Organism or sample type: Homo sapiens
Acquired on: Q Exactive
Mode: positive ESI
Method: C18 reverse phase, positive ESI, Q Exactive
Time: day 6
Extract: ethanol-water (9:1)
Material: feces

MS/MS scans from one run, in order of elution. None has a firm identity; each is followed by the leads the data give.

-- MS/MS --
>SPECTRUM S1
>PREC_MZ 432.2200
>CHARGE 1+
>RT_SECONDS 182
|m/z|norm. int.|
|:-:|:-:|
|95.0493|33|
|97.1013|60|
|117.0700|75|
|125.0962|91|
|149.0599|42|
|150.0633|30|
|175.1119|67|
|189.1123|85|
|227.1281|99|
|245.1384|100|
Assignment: Ion C20H34NO9+, likely [M+NH4]+ of C20H30O9; structure open. This scan alone may not settle the call. Estimated probability 0.74.
Peaks:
  95.0493: C6H7O+
  97.1013: C7H13+
  117.0700: C9H9+
  125.0962: C8H13O+
  149.0599: C9H9O2+
  175.1119: C12H15O+
  189.1123: C9H17O4+
  227.1281: C12H19O4+
  245.1384: C12H21O5+ (C8H13NO4 lost)

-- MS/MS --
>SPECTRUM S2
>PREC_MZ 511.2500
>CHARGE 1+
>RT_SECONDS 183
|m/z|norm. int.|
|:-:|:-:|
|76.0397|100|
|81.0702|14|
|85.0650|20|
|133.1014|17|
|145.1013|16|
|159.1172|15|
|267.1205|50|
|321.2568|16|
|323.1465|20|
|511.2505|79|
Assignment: Best ion formula, uncertain: C24H40NaO10+. This ion alone may not settle the call. Estimated probability 0.80.
Peaks:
  81.0702: C6H9+
  85.0650: C5H9O+
  133.1014: C10H13+
  145.1013: C11H13+
  159.1172: C12H15+
  267.1205: C12H20NaO5+
  323.1465: C15H24NaO6+ (C9H16O4 lost)
  511.2505: precursor

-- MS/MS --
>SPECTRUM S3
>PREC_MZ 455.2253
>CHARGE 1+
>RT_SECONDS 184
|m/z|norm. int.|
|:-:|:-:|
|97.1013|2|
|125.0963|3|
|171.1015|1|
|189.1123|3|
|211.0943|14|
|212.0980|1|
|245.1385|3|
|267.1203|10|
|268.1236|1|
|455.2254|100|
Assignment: Best ion formula, uncertain: C21H36NaO9+.
Peaks:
  97.1013: C7H13+
  125.0963: C8H13O+
  171.1015: C9H15O3+
  189.1123: C9H17O4+
  211.0943: C9H16NaO4+
  245.1385: C12H21O5+
  267.1203: C12H20NaO5+ (C9H16O4 lost)
  455.2254: precursor
